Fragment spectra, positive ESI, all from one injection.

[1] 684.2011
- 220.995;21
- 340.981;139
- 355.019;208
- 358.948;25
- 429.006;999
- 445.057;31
Likely siloxane background ion. A better scan would help confirm this. Eluted at 21.5 min.

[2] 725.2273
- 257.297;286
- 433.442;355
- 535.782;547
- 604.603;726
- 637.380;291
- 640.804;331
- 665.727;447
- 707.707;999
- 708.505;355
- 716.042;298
Ion formula probably C33H41O18+. A better scan would help confirm this. Much of the strong signal is not assigned to this ion. Eluted at 21.5 min.

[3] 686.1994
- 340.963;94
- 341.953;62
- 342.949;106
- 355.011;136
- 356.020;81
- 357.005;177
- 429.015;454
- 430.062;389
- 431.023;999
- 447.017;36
Likely siloxane background ion. A better scan would help confirm this. Eluted at 21.5 min.

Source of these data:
MS platform: LTQ Velos ETD
Run type: blank
Method: LC-MS/MS lipidomics positive mode
Study: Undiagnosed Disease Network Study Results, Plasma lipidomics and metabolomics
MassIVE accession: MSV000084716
